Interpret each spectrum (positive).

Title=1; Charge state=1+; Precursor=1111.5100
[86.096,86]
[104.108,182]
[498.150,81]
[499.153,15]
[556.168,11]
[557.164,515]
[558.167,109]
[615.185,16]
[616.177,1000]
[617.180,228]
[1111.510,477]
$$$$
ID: Fragments with one fitting formula: 104.108 C5H14NO+, 86.096 C5H12N+. Possible markers: 104.108 (choline). It comes off at 1.6 min.

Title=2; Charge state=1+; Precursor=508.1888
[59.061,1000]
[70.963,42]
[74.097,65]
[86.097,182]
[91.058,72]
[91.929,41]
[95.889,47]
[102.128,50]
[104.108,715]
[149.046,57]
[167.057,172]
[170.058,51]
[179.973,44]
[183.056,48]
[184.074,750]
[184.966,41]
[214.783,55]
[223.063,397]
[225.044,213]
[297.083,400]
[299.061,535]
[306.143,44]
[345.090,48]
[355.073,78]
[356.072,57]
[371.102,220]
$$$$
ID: Reads as siloxane background ion. A better scan would help confirm this. It comes off at 1.6 min.

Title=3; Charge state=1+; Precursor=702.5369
[57.071,17]
[59.061,13]
[71.086,11]
[73.066,14]
[85.102,11]
[87.045,78] (C4H7O2+)
[89.060,1000] (C4H9O2+)
[90.064,14]
[104.107,48]
[131.071,27]
[133.086,471] (C6H13O3+)
[134.090,11]
[177.112,136] (C8H17O4+)
[184.073,15]
[221.140,27]
[283.176,10]
[309.192,11]
[459.283,13]
[503.307,385] (C22H47O12+)
[503.382,12]
[504.311,43]
[702.536,249] (precursor)
$$$$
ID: Likely formula C35H72O12 ([M+NH4]+, ion C35H76NO12+). Class: Organooxygen compounds. It comes off at 1.6 min.
Chance of each structure for C35H72O12 [M+NH4]+: CCCCCCCCCCCCCOCCOCCOCCOCCOCCOCCOCCOCCOCCOCCOCCO 0.46 | CC(C)CCCCCCCCCCOCCOCCOCCOCCOCCOCCOCCOCCOCCOCCOCCO 0.04 | not listed 0.50

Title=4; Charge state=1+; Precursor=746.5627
[59.061,142]
[71.086,11]
[74.097,14]
[87.045,139] (C4H7O2+)
[89.060,1000] (C4H9O2+)
[90.064,15]
[104.107,19]
[131.071,16]
[133.086,506] (C6H13O3+)
[175.096,14]
[177.112,133] (C8H17O4+)
[184.074,20]
[221.140,43] (C10H21O5+)
[265.165,14]
[283.175,15]
[309.193,12]
[315.130,18]
[503.307,14]
[547.333,360] (C24H51O13+)
[548.334,32]
[746.563,252] (precursor)
$$$$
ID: Ion formula probably C37H80NO13+. Class: Organooxygen compounds. It comes off at 1.5 min.
Chance of each structure for C37H76O13 [M+NH4]+: CCCCCCCCCCCCCOCCOCCOCCOCCOCCOCCOCCOCCOCCOCCOCCOCCO 0.16 | CCCCCCCCCCCC(C)OCCOCCOCCOCCOCCOCCOCCOCCOCCOCCOCCOCCO (in silico) 0.06 | not listed 0.78

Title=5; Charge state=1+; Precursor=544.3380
[55.055,14]
[57.071,23]
[59.061,55]
[60.082,50] (C3H10N+)
[67.055,42] (C5H7+)
[69.071,83] (C5H9+)
[71.074,41]
[71.086,12]
[81.071,66] (C6H9+)
[83.086,55] (C6H11+)
[86.097,511] (C5H12N+)
[93.071,24]
[95.086,71] (C7H11+)
[97.102,34]
[104.108,1000] (C5H14NO+)
[105.111,27]
[107.086,13]
[109.102,26]
[121.102,38]
[125.000,100]
[135.117,24]
[146.982,677] (C2H5NaO4P+)
[184.074,641]
[339.290,212]
[340.295,35]
[485.264,578] (C23H43NaO7P+ (C3H9N lost))
[486.268,88]
[544.339,877] (precursor)
$$$$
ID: Ion formula probably C26H52NNaO7P+. Class: Glycerophospholipids. It comes off at 1.6 min.

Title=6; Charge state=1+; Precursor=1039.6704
[81.071,10]
[83.086,11]
[86.097,220] (C5H12N+)
[91.929,15]
[95.086,26]
[104.108,1000] (C5H14NO+)
[105.111,27]
[109.102,11]
[146.982,314]
[184.073,85] (C5H15NO4P+)
[313.274,56] (C19H37O3+)
[339.289,73] (C21H39O3+)
[459.248,381]
[460.253,61]
[485.265,304]
[485.332,12]
[486.270,46]
[496.344,12]
[518.322,292]
[519.328,44]
[544.338,271]
[544.419,11]
[545.346,45]
[1039.671,465] (precursor)
$$$$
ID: Probably LPC 18:2, C26H50NO7P, as [2M+H]+. This ion alone may not settle the call. It comes off at 1.6 min.

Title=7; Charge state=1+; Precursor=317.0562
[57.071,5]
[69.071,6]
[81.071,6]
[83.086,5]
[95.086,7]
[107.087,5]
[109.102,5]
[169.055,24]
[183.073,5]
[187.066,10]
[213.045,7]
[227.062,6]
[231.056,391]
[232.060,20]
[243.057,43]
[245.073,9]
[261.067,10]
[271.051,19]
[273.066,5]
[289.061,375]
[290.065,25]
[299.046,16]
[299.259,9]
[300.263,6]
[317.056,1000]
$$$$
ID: Neutral losses: CO to 289.061, C2H2O3 to 243.057, C3H2O3 to 231.056. Tentative formulas, best first: C9H19O8P2+ (score 0.28, explains 90%); C10H13N4O6S+ (score 0.11, explains 90%). It comes off at 1.6 min.

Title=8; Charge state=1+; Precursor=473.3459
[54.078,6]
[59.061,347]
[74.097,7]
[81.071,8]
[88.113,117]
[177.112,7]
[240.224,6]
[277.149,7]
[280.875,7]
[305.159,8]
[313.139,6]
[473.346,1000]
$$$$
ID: Ion formula C24H50NaO7+; adduct and structure open. This ion alone may not settle the call. It comes off at 1.6 min.

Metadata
Sample origin: Homo sapiens
Material: plasma
Extract: chloroform/methanol (2:1)
Study: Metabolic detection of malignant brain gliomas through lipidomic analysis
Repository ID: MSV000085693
